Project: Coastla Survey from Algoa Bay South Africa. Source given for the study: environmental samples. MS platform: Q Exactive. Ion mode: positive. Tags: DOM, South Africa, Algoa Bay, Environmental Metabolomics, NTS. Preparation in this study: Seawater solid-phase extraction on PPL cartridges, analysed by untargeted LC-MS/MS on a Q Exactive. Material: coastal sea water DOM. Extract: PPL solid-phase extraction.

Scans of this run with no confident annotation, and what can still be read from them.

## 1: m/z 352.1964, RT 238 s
minor (<10%): m/z 87.0446 [C4H7O2+] 139.0733 145.0859 [C7H13O3+] 218.1017 [C9H16NO5+] 280.2125 [C13H30NO5+ (C2O3 lost)] 317.1397 320.1575 334.1710 335.1137 335.1540
major (>10%): m/z 86.0606 [C4H8NO+] 100.0761 [C5H10NO+] 102.0918 [C5H12NO+] 117.0548 [C5H9O3+] 146.0812 [C6H12NO3+] 172.0968 [C8H14NO3+] 190.1075 [C8H16NO4+] 352.1960 [C15H30NO8+ (precursor)]
Assignment: Ion formula probably C15H30NO8+. The call may need more than this one scan. Confidence 0.67.

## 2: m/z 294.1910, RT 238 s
minor (<10%): m/z 87.0446 [C4H7O2+] 92.0711 101.0602 [C5H9O2+] 132.1020 138.0913 150.1125 [C6H16NO3+] 162.0912 [C10H12NO+] 192.1011 216.1014 234.1118 248.1275 259.1446 262.1049 276.1254 276.1658
major (>10%): m/z 139.0727 145.0860 [C7H13O3+] 294.1924 [C13H28NO6+ (precursor)]
Assignment: The ion is C13H28NO6+. A better scan would help confirm this. Confidence 0.92.

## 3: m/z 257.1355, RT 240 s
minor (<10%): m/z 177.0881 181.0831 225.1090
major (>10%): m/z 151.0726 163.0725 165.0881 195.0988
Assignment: No confident formula. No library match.

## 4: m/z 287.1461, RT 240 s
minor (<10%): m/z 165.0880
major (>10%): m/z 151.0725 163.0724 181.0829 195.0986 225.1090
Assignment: Ion formula probably C12H24NaO6+. This ion alone may not settle the call. Much of the strong signal is not assigned to this ion.

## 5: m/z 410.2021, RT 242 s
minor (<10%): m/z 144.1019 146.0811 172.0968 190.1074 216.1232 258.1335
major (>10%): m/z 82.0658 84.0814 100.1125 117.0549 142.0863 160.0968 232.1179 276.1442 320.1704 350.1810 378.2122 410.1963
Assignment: Mass differences fit C2H4O2 to 350.1810. Candidate ion formulas, none certain: C17H32NO10+ (92% of fragment height). Assuming C17H32NO10+: fragments: 350.1810 C15H28NO8+, 320.1704 C14H26NO7+, 276.1442 C12H22NO6+, 258.1335 C12H20NO5+, 232.1179 C10H18NO5+, 216.1232 C10H18NO4+, 190.1074 C8H16NO4+, 172.0968 C8H14NO3+, 160.0968 C7H14NO3+, 117.0549 C5H9O3+. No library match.

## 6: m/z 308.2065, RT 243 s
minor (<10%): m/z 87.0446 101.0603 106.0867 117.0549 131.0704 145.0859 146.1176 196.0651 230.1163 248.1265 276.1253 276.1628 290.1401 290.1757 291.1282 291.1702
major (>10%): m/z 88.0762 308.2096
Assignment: Candidate ion formulas, none certain: C14H30NO6+ (50% of fragment height). Assuming C14H30NO6+: main product ions: 145.0859 C7H13O3+, 131.0704 C6H11O3+, 117.0549 C5H9O3+, 101.0603 C5H9O2+, 87.0446 C4H7O2+. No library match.

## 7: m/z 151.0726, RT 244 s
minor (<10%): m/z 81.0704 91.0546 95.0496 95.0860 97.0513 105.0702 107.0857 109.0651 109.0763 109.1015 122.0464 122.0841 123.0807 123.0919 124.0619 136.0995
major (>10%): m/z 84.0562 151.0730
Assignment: Low-mass fragments fit 109.0763 C6H9N2+, 109.0651 C7H9O+, 97.0513 C3H5N4+, 95.0860 C7H11+, 95.0496 C6H7O+, 84.0562 C3H6N3+, 81.0704 C6H9+. No confident formula. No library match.

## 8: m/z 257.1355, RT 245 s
minor (<10%): m/z 177.0881 [C7H9N6+ (C2H8O3 lost)] 181.0831 [C6H9N6O+ (C3H8O2 lost)] 225.1091 [C8H13N6O2+ (CH4O lost)]
major (>10%): m/z 151.0726 163.0725 [C6H7N6+ (C3H10O3 lost)] 165.0882 [C6H9N6+ (C3H8O3 lost)] 195.0988 [C7H11N6O+ (C2H6O2 lost)]
Assignment: Ion formula probably C9H17N6O3+. Confidence 0.64.
Candidates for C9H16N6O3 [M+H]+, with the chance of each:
  COCNc1nc(NCC=O)nc(NCOC)n1, p=0.11
  N-[4,6-bis(methoxymethylamino)-1,3,5-triazin-2-yl]acetamide, COCNc1nc(NCOC)nc(NC(C)=O)n1, p=0.05
  other, p=0.84

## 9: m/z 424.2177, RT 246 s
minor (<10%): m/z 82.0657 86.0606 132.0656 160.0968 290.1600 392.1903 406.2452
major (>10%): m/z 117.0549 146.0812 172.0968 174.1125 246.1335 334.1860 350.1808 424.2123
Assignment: Candidate ion formulas, none certain: C18H34NO10+ (93% of fragment height). Assuming C18H34NO10+: main product ions: 350.1808 C15H28NO8+, 334.1860 C15H28NO7+, 290.1600 C13H24NO6+, 246.1335 C11H20NO5+, 174.1125 C8H16NO3+, 172.0968 C8H14NO3+, 160.0968 C7H14NO3+, 117.0549 C5H9O3+. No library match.

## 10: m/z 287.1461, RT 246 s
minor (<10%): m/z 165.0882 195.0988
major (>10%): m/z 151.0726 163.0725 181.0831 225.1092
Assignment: Ion formula probably C12H24NaO6+. This ion alone may not settle the call. Much of the strong signal is not assigned to this ion.

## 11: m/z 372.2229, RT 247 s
minor (<10%): m/z 103.0394 [C4H7O3+] 103.0757 [C5H11O2+] 161.0809 [C7H13O4+] 177.1123 [C8H17O4+ (piece *CCOCCOCCOCCO)] 355.1982
major (>10%): m/z 89.0602 [C4H9O2+ (piece *CCOCCO)] 117.0549 [C5H9O3+] 133.0860 [C6H13O3+ (piece *CCOCCOCCO)]
Assignment: [M+NH4]+ of C15H30O9, probably COC(=O)COCCOCCOCCOCCOCCOCCO. Confidence 0.73.
Candidates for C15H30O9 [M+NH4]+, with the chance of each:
  COC(=O)COCCOCCOCCOCCOCCOCCO, p=0.73
  O=C(O)CCOCCOCCOCCOCCOCCOCCO, p=0.05
  other, p=0.22

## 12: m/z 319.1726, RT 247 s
minor (<10%): m/z 151.0726 165.0881 177.0882 [C6H13N2O4+] 239.1248 [C9H15N6O2+ (C2H8O3 lost)]
major (>10%): m/z 163.0725 181.0831 [C5H13N2O5+] 195.0988 [C6H15N2O5+] 225.1092 [C8H13N6O2+ (C3H10O3 lost)]
Assignment: Tentatively COCN(CO)c1nc(NCO)nc(N(COC)COC)n1 or a related isomer (C11H22N6O5, [M+H]+). Confidence 0.52.
Candidates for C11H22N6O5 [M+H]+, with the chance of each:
  COCN(CO)c1nc(NCO)nc(N(COC)COC)n1, p=0.30
  COCNc1nc(N(CO)COC)nc(N(CO)COC)n1, p=0.24
  other, p=0.46

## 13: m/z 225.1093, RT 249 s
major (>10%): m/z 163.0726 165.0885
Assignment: Mass differences fit C2H4O2 to 165.0885. No confident formula. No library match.

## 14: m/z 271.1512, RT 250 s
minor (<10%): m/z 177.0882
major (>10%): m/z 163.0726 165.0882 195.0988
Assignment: The ion is C10H19N6O3+. This ion alone may not settle the call.

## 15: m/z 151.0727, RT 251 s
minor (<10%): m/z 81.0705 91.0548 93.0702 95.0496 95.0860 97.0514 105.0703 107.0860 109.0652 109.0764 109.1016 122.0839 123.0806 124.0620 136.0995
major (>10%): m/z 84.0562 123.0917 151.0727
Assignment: Low-mass fragments fit 109.0764 C6H9N2+, 109.0652 C7H9O+, 97.0514 C3H5N4+, 95.0860 C7H11+, 95.0496 C6H7O+, 84.0562 C3H6N3+. No confident formula. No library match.
